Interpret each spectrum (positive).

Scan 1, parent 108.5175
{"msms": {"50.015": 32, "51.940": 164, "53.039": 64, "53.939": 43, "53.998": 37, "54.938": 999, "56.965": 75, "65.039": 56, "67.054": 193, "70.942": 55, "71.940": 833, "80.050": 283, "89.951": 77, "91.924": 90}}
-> Reads as inorganic or metal-containing ion. Retention 13.7 min.

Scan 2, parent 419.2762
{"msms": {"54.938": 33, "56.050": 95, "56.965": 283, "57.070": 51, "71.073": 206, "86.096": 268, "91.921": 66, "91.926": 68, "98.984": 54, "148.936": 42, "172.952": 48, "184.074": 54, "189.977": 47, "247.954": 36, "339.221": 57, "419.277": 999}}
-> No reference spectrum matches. Formula: undetermined. Fragments with one fitting formula: 86.096 C5H12N+, 57.070 C4H9+, 56.050 C3H6N+. Retention 13.7 min.

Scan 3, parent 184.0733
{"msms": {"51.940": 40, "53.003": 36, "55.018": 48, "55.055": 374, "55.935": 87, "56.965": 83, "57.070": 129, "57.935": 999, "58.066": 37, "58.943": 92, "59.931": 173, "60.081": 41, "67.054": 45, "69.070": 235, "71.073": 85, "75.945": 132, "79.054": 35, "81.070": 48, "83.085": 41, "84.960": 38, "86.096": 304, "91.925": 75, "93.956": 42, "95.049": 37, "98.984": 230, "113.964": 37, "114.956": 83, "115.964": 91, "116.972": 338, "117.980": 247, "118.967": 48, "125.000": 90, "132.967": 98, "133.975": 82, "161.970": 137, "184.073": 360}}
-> Composition C5H15NO4P+; not identified further. This scan alone may not settle the call. Retention 13.7 min.

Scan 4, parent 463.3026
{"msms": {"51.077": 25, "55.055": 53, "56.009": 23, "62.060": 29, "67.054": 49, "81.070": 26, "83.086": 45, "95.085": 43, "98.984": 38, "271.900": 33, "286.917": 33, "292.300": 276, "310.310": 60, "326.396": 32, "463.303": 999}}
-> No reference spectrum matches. Formula: undetermined. Fragments with one fitting formula: 95.085 C7H11+, 83.086 C6H11+, 81.070 C6H9+, 67.054 C5H7+, 62.060 C2H8NO+, 55.055 C4H7+. Retention 13.7 min.

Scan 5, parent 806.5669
{"msms": {"60.081": [164, "C3H10N+"], "67.054": 38, "71.073": 105, "81.070": 24, "86.096": [665, "C5H12N+"], "91.925": 21, "98.984": [54, "H4O4P+"], "104.107": 32, "125.000": [394, "C2H6O4P+"], "146.982": 23, "184.073": [999, "C5H15NO4P+"], "185.077": 36, "806.568": [123, "precursor"]}}
-> Likely the lipid PC 38:6 (C46H80NO8P, [M+H]+). Retention 13.7 min.

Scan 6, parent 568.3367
{"msms": {"55.055": 27, "56.050": 25, "60.081": [153, "C3H10N+"], "67.054": 25, "71.073": 147, "86.096": [271, "C5H12N+"], "104.107": [999, "C5H14NO+"], "105.110": 35, "146.982": [101, "C2H5NaO4P+"], "509.265": [228, "C25H43NaO7P+ (loss of C3H9N)"], "568.338": [300, "precursor"]}}
-> Tentatively the lipid LPC 20:3 (C28H52NO7P, [M+Na]+). Retention 13.7 min.

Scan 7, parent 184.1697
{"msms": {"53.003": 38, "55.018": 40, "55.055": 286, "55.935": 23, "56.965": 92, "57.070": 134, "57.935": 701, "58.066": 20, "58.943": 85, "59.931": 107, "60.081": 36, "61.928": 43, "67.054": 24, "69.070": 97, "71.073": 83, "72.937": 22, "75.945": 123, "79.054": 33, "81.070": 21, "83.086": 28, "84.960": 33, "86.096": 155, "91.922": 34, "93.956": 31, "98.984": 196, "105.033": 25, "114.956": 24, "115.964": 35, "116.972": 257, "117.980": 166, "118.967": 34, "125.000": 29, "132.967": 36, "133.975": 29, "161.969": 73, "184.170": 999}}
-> Ion formula probably C11H22NO+. Retention 13.8 min.

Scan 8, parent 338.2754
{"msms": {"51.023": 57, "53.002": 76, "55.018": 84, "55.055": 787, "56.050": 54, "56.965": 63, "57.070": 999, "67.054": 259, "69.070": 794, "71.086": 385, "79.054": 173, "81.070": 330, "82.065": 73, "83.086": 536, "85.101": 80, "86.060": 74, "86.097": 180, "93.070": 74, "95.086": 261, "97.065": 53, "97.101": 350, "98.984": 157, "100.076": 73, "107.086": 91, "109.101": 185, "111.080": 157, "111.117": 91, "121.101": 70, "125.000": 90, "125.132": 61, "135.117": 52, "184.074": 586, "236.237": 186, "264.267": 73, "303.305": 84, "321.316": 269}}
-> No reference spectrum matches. Formula: undetermined. Fragments with one fitting formula: 135.117 C10H15+, 125.132 C9H17+, 121.101 C9H13+, 111.117 C8H15+, 109.101 C8H13+, 107.086 C8H11+, 100.076 C5H10NO+, 97.101 C7H13+, 97.065 C6H9O+, 95.086 C7H11+, 93.070 C7H9+, 86.097 C5H12N+, 86.060 C4H8NO+, 85.101 C6H13+, 83.086 C6H11+, 82.065 C5H8N+, 81.070 C6H9+, 79.054 C6H7+, 71.086 C5H11+, 69.070 C5H9+, 67.054 C5H7+, 57.070 C4H9+, 56.050 C3H6N+, 55.055 C4H7+, 55.018 C3H3O+, 51.023 C4H3+. Retention 13.8 min.

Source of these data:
Organism or sample type: Homo sapiens
Mass spectrometer: Q Exactive
Run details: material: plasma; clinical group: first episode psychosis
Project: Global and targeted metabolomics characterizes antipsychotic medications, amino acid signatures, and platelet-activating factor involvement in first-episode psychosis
